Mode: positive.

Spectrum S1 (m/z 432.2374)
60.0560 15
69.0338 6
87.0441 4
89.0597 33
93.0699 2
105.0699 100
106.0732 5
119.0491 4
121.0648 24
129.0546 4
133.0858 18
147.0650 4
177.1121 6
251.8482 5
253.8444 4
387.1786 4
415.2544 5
C24H34NO6+; most likely C24H30O6 as [M+NH4]+. No structure assigned. Observed at 213 s.
Assigned peaks: m/z 69.0338 C4H5O+ | m/z 105.0699 C8H9+ | m/z 121.0648 C8H9O+ | m/z 129.0546 C6H9O3+ | m/z 387.1786 C22H27O6+
Chance of each structure for C24H30O6 [M+NH4]+: Cc1ccc(C2OC3COC(c4ccc(C(C)C)cc4)OC3C(C(O)CO)O2)cc1 (in silico) (11%) | none of these (89%)

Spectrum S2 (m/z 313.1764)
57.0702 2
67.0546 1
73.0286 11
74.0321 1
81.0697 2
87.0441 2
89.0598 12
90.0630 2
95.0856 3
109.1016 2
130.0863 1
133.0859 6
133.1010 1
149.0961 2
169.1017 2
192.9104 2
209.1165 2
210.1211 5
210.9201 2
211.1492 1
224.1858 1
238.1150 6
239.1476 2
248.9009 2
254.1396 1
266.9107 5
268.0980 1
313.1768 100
Small ions: 149.0961 C10H13O+, 133.1010 C10H13+, 133.0859 C6H13O3+, 130.0863 C6H12NO2+, 109.1016 C8H13+, 95.0856 C7H11+, 89.0598 C4H9O2+, 87.0441 C4H7O2+, 81.0697 C6H9+, 73.0286 C3H5O2+, 67.0546 C5H7+, 57.0702 C4H9+. Possible markers: 133.0859 (polyethylene glycol unit), 89.0598 (polyethylene glycol unit). No formula scored well. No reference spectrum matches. Observed at 219 s.

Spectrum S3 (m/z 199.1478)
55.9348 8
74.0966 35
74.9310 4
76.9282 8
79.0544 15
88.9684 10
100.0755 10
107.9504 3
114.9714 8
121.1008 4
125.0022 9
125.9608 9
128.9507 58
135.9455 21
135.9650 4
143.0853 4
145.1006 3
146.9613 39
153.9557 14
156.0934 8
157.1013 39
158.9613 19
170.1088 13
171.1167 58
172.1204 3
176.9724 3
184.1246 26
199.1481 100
The ion is C15H19+. Observed at 214 s.

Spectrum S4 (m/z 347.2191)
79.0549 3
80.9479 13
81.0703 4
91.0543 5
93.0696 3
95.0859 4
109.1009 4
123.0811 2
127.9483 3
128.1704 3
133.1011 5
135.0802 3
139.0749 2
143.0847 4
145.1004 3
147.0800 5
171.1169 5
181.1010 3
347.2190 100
C19H32NaO4+; most likely C19H32O4 as [M+Na]+. No structure assigned. This scan alone may not settle the call. Observed at 212 s.
Assigned peaks: m/z 79.0549 C6H7+ | m/z 81.0703 C6H9+ | m/z 91.0543 C7H7+ | m/z 93.0696 C7H9+ | m/z 95.0859 C7H11+ | m/z 109.1009 C8H13+ | m/z 123.0811 C8H11O+ | m/z 133.1011 C10H13+ | m/z 135.0802 C9H11O+ | m/z 139.0749 C8H11O2+ | m/z 143.0847 C11H11+ | m/z 145.1004 C11H13+ | m/z 147.0800 C10H11O+ | m/z 171.1169 C13H15+ | m/z 181.1010 C14H13+ | m/z 347.2190 precursor

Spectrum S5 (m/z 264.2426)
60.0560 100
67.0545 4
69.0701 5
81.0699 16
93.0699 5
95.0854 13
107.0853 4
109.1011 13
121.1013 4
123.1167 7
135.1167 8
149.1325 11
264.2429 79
Tentatively 2-[(2E,6E)-3,7,11-trimethyldodeca-2,6,10-trienyl]guanidine, CC(C)=CCCC(C)=CCCC(C)=CCN=C(N)N (C16H29N3, [M+H]+). Observed at 217 s.
Assigned peaks: m/z 69.0701 C5H9+ | m/z 81.0699 C6H9+ | m/z 93.0699 C7H9+ | m/z 95.0854 C7H11+ | m/z 107.0853 C8H11+ | m/z 109.1011 C8H13+ | m/z 123.1167 C9H15+ | m/z 135.1167 C10H15+ | m/z 149.1325 C11H17+ | m/z 264.2429 precursor
Chance of each structure for C16H29N3 [M+H]+: 2-[(2E,6E)-3,7,11-trimethyldodeca-2,6,10-trienyl]guanidine, CC(C)=CCCC(C)=CCCC(C)=CCN=C(N)N (64%) | none of these (36%)

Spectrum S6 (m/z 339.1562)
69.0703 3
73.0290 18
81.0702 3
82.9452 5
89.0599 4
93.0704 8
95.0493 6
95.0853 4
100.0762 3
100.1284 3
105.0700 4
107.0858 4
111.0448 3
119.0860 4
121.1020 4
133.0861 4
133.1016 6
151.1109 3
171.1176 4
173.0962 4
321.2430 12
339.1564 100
Best ion formula, uncertain: C19H24NaO4+. Observed at 219 s.
Assigned peaks: m/z 69.0703 C5H9+ | m/z 73.0290 C3H5O2+ | m/z 81.0702 C6H9+ | m/z 93.0704 C7H9+ | m/z 95.0493 C6H7O+ | m/z 95.0853 C7H11+ | m/z 105.0700 C8H9+ | m/z 107.0858 C8H11+ | m/z 111.0448 C6H7O2+ | m/z 119.0860 C9H11+ | m/z 121.1020 C9H13+ | m/z 133.1016 C10H13+ | m/z 151.1109 C10H15O+ | m/z 171.1176 C13H15+ | m/z 173.0962 C12H13O+ | m/z 339.1564 precursor
Chance of each structure for C19H24O4 [M+Na]+: CC12CCC(=O)C=C1C(=O)CC1C2CCC2(C)C(=O)CCC12O (12%) | CC12CC(=O)C3C(CCC4=CC(=O)CCC43C)C1CC(O)C2=O (5%) | none of these (83%)

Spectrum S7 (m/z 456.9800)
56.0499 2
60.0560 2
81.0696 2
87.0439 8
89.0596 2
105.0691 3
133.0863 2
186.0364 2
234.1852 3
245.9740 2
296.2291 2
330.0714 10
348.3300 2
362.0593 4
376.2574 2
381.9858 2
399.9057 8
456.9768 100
Small ions: 133.0863 C6H13O3+, 105.0691 C8H9+, 89.0596 C4H9O2+, 87.0439 C4H7O2+, 81.0696 C6H9+, 56.0499 C3H6N+. Possible markers: 133.0863 (polyethylene glycol unit), 89.0596 (polyethylene glycol unit). No formula scored well. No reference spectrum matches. Observed at 211 s.

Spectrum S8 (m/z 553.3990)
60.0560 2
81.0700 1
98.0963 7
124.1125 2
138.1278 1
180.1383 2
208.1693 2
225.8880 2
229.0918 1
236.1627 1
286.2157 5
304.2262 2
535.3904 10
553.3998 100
C34H53N2O4+; most likely C34H52N2O4 as [M+H]+. No structure assigned. Observed at 220 s.
Assigned peaks: m/z 81.0700 C6H9+ | m/z 98.0963 C6H12N+ | m/z 124.1125 C8H14N+ | m/z 138.1278 C9H16N+ | m/z 180.1383 C11H18NO+ | m/z 208.1693 C13H22NO+ | m/z 286.2157 C19H28NO+ | m/z 304.2262 C19H30NO2+ | m/z 535.3904 C34H51N2O3+ | m/z 553.3998 precursor

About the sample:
Source given for the study: environmental samples
Instrument: Q Exactive
Preparation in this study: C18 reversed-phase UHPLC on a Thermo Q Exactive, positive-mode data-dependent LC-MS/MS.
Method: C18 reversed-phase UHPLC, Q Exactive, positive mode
Project: EMP 500 Metabolomics
